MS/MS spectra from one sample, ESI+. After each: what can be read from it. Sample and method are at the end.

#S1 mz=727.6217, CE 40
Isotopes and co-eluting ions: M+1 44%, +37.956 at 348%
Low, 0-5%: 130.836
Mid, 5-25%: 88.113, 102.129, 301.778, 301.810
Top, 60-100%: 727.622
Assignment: Composition C45H84NaO5+; not identified further. This ion alone may not settle the call. Eluted at 8.9 min.

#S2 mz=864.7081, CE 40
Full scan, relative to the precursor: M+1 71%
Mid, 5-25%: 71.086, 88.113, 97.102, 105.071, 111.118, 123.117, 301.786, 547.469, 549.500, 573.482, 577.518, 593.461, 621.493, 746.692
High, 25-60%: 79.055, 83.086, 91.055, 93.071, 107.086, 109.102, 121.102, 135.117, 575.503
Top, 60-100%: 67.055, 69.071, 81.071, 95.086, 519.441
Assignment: Composition C55H94NO6+; not identified further. (p = 0.93). Eluted at 8.9 min.
Fragment ions: 67.055 = C5H7+; 69.071 = C5H9+; 71.086 = C5H11+; 79.055 = C6H7+; 81.071 = C6H9+; 83.086 = C6H11+; 91.055 = C7H7+; 93.071 = C7H9+; 95.086 = C7H11+; 97.102 = C7H13+; 105.071 = C8H9+; 107.086 = C8H11+; 109.102 = C8H13+; 111.118 = C8H15+; 121.102 = C9H13+; 123.117 = C9H15+; 135.117 = C10H15+; 593.461 = C39H61O4+; 621.493 = C41H65O4+

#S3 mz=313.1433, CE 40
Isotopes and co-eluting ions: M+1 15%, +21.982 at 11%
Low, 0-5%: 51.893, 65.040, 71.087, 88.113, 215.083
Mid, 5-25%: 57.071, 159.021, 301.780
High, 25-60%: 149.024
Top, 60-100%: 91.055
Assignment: [M+H]+ of C19H20O4; probably Benzyl butyl phthalate, CCCCOC(=O)c1ccccc1C(=O)OCc1ccccc1 or a near isomer. Likely class: Benzene and substituted derivatives. (p = 0.81). Eluted at 8.9 min.
Fragment ions: 57.071 = C4H9+; 91.055 = C7H7+; 149.024 = C8H5O3+ (C11H16O lost)
Structure candidates for C19H20O4 [M+H]+, most likely first: Benzyl butyl phthalate, CCCCOC(=O)c1ccccc1C(=O)OCc1ccccc1: 0.81; other: 0.19

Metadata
Organism: Homo sapiens
Acquired on: Thermo Q Exactive HF hybrid Orbitrap
Time: 4 days
Material: A549 cells
Strain: A549
Treatment: mock infection (DMEM only)
Data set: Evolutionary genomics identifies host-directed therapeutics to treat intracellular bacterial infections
